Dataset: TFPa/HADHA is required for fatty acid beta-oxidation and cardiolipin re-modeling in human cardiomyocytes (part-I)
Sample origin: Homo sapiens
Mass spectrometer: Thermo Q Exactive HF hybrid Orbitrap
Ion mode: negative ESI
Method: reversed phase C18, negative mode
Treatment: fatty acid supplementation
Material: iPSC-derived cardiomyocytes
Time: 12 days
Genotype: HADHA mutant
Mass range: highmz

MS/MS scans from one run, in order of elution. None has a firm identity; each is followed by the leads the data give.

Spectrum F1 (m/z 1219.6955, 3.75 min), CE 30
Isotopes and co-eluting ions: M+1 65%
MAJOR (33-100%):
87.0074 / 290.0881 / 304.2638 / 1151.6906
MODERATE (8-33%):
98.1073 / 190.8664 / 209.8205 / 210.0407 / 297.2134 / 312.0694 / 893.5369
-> Ion formula probably C58H104N2NaO23-. This ion alone may not settle the call. Confidence 0.73.

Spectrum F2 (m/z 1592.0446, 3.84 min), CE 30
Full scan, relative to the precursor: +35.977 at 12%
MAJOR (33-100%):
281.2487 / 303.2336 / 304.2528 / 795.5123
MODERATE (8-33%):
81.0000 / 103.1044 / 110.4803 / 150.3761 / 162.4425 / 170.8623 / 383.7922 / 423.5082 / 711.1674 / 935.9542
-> Ion formula probably C88H153O20P2-.

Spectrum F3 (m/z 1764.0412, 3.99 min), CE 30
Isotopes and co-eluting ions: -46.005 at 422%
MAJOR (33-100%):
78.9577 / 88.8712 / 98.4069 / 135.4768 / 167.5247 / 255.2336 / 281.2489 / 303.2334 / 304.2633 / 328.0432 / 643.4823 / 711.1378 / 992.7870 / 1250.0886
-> Ion formula probably C94H157O26P2-. This ion alone may not settle the call. Much of the strong signal is not assigned to this ion.

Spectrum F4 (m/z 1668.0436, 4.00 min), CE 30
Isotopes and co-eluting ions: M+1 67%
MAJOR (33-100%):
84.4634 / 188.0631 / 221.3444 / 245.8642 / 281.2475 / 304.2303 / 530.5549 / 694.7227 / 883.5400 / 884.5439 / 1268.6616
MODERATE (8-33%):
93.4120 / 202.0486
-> Ion formula probably C86H157O26P2-. This ion alone may not settle the call. Much of the strong signal is not assigned to this ion.

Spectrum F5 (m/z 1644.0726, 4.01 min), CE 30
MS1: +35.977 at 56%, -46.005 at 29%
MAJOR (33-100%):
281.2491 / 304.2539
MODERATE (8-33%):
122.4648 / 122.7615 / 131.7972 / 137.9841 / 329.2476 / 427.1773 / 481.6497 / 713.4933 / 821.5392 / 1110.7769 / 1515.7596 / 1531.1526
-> Ion formula probably C92H157O20P2-. Likely class: Glycerophospholipids. This ion alone may not settle the call. Confidence 0.87.

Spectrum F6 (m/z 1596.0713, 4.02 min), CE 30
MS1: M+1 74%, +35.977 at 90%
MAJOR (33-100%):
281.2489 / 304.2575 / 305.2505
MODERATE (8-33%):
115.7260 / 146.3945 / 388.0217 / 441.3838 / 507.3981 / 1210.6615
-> Ion formula probably C88H157O20P2-. This ion alone may not settle the call.

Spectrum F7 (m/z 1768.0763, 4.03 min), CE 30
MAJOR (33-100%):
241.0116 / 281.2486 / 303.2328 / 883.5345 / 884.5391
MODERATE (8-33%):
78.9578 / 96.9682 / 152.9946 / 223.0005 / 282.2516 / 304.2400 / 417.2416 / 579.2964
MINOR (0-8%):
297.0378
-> Composition C94H161O26P2-; not identified further. This ion alone may not settle the call.

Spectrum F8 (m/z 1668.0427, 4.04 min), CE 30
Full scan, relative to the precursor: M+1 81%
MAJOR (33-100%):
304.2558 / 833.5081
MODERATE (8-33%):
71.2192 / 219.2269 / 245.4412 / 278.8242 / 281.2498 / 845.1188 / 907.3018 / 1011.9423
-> Ion formula probably C86H157O26P2-. This ion alone may not settle the call. Much of the strong signal is not assigned to this ion.

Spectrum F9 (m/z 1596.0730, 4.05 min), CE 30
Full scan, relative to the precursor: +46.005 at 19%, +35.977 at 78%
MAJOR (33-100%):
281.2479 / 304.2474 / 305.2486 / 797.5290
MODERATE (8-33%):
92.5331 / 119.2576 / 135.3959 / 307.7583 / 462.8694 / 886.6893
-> Ion formula probably C88H157O20P2-. This ion alone may not settle the call.

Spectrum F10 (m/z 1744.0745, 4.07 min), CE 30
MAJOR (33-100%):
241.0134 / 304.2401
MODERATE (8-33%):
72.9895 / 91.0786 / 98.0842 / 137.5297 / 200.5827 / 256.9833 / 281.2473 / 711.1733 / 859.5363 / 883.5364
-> Probably PI 37:4, C46H81O13P, as [2M-H]-. This ion alone may not settle the call. Confidence 0.88.

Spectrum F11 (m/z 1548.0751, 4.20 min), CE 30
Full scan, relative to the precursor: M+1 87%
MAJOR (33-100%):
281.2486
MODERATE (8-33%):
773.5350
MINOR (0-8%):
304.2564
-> Ion formula probably C84H157O20P2-. Likely class: Glycerophospholipids. This ion alone may not settle the call. Confidence 0.74.

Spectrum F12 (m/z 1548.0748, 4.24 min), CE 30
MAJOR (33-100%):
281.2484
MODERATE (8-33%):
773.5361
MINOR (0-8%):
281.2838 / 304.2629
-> Ion formula probably C84H157O20P2-.

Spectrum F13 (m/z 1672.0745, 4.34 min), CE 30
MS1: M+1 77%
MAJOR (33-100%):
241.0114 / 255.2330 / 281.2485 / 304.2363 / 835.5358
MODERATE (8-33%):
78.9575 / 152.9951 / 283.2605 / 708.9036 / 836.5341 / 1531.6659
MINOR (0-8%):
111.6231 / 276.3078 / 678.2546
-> Ion formula probably C86H161O26P2-. Likely class: Glycerophospholipids. This ion alone may not settle the call. Confidence 0.89.

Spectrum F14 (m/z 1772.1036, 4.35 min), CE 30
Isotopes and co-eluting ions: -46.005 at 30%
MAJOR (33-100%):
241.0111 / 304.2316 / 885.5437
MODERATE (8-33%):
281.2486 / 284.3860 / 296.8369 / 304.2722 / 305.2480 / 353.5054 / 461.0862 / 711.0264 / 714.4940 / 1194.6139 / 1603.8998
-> Ion formula probably C94H165O26P2-. This ion alone may not settle the call. Much of the strong signal is not assigned to this ion.

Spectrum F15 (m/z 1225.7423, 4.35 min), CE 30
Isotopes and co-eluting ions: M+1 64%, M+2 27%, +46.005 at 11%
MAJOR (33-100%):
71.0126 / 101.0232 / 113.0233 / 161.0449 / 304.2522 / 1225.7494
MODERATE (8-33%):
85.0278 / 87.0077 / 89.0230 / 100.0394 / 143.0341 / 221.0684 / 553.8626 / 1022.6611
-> Neutral losses: C8H13NO5 to 1022.6611. Composition C60H109N2O23-; not identified further.

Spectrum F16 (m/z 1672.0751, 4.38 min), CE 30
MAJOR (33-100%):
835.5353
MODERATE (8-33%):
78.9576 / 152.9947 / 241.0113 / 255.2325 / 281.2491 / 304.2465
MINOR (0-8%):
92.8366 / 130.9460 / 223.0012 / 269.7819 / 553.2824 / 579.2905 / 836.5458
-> Composition C86H161O26P2-; not identified further. This ion alone may not settle the call.

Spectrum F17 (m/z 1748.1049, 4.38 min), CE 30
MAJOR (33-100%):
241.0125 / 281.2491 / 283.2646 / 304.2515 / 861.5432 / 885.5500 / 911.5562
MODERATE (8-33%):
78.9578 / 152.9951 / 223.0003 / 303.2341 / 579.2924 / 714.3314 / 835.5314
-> Ion formula probably C92H165O26P2-. This ion alone may not settle the call.

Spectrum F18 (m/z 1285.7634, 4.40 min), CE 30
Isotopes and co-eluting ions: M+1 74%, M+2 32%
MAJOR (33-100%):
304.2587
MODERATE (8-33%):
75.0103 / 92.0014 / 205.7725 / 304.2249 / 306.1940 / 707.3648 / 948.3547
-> Ion formula probably C62H113N2O25-. This ion alone may not settle the call. Much of the strong signal is not assigned to this ion.

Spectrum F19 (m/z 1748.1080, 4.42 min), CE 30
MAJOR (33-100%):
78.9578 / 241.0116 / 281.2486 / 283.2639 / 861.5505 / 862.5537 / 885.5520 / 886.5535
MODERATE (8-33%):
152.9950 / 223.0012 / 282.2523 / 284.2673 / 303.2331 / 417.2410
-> Ion formula probably C92H165O26P2-. Likely class: Glycerophospholipids. This ion alone may not settle the call. Confidence 0.87.

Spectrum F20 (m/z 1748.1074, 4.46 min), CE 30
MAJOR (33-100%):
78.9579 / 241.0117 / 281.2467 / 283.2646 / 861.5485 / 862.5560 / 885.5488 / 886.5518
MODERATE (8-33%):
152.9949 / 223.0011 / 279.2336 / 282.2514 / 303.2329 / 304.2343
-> Ion formula probably C92H165O26P2-. This ion alone may not settle the call.

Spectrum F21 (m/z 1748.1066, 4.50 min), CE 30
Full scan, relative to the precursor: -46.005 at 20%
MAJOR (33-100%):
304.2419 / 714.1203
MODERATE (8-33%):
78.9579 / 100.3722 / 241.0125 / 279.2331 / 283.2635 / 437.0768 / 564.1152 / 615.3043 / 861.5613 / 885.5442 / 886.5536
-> Ion formula probably C92H165O26P2-. This ion alone may not settle the call. Confidence 0.68.

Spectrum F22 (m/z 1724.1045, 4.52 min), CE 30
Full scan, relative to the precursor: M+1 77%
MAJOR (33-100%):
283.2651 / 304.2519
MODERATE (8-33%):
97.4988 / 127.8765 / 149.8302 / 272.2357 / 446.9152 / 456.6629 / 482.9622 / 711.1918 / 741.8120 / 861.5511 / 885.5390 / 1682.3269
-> Composition C90H165O26P2-; not identified further. This ion alone may not settle the call. Much of the strong signal is not assigned to this ion.

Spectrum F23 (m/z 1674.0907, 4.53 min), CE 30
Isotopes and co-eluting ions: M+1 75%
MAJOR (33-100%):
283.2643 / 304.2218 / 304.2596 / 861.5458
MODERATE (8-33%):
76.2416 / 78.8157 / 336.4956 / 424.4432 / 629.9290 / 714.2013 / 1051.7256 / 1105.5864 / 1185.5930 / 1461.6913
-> Ion formula probably C92H159N2O20P2-. This ion alone may not settle the call. Much of the strong signal is not assigned to this ion.

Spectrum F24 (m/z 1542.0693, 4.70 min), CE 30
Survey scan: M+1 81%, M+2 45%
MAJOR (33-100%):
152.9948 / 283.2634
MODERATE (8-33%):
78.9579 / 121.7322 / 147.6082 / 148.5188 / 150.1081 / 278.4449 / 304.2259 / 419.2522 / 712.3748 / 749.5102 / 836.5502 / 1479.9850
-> Tentatively the lipid PS O-36:3 (C42H78NO9P, [2M-H]-). This ion alone may not settle the call. Confidence 0.68.

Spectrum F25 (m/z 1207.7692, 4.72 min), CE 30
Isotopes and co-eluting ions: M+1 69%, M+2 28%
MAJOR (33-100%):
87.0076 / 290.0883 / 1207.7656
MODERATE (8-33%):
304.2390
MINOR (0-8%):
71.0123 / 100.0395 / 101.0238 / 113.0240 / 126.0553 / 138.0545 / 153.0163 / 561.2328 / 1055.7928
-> [M-H]- of C61H112N2O21; a weak lead is GM3 d20:1/18:0, CCCCCCCCCCCCCCCC=CC(O)C(COC1OC(CO)C(OC2OC(CO)C(O)C(OC3(C(=O)O)CC(O)C(NC(C)=O)C(C(O)C(O)CO)O3)C2O)C(O)C1O)NC(=O)CCCCCCCCCCCCCCCCC or something close to it. This scan alone may not settle the call. Confidence 0.51.
Ranked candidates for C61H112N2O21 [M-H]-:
  GM3 d20:1/18:0, CCCCCCCCCCCCCCCC=CC(O)C(COC1OC(CO)C(OC2OC(CO)C(O)C(OC3(C(=O)O)CC(O)C(NC(C)=O)C(C(O)C(O)CO)O3)C2O)C(O)C1O)NC(=O)CCCCCCCCCCCCCCCCC 0.08
  GM3 d18:1/20:0, CCCCCCCCCCCCCC=CC(O)C(COC1OC(CO)C(OC2OC(CO)C(O)C(OC3(C(=O)O)CC(O)C(NC(C)=O)C(C(O)C(O)CO)O3)C2O)C(O)C1O)NC(=O)CCCCCCCCCCCCCCCCCCC 0.05
  none of these 0.87

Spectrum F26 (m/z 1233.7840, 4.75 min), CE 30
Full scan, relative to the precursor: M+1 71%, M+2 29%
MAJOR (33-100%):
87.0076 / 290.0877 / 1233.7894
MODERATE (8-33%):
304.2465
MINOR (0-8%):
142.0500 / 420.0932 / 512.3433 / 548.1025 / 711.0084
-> C63H113N2O21-; most likely C63H114N2O21 as [M-H]-. No structure assigned. Likely class: Sphingolipids. Confidence 0.85.
Ranked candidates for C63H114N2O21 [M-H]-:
  GM3 d18:1/22:1, CCCCCCCCC=CCCCCCCCCCCCC(=O)NC(COC1OC(CO)C(OC2OC(CO)C(O)C(OC3(C(=O)O)CC(O)C(NC(C)=O)C(C(O)C(O)CO)O3)C2O)C(O)C1O)C(O)C=CCCCCCCCCCCCCC 0.11
  GM3 d20:0/20:2, CCCCCC=CCC=CCCCCCCCCCC(=O)NC(COC1OC(CO)C(OC2OC(CO)C(O)C(OC3(C(=O)O)CC(O)C(NC(C)=O)C(C(O)C(O)CO)O3)C2O)C(O)C1O)C(O)CCCCCCCCCCCCCCCCC 0.09
  none of these 0.80

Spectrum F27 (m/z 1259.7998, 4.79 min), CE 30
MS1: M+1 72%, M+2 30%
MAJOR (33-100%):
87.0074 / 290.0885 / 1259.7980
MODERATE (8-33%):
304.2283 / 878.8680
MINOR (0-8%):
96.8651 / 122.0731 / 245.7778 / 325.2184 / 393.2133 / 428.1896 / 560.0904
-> Main product ions: 393.2133 C18H33O9-, 325.2184 C22H29O2-, 304.2283 C19H30NO2-, 290.0885 C11H16NO8-. Ion formula probably C65H115N2O21-. Confidence 0.65.

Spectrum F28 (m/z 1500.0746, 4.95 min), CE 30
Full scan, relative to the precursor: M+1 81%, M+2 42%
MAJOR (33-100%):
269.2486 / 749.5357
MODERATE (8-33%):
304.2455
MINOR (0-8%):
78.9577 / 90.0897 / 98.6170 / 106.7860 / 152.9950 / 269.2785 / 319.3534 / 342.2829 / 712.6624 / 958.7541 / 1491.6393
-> Ion formula probably C80H157O20P2-.

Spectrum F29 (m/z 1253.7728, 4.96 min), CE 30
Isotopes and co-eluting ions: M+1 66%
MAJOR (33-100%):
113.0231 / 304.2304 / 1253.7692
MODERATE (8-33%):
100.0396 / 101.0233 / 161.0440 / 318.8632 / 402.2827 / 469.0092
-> Ion formula probably C62H113N2O23-. This scan alone may not settle the call.
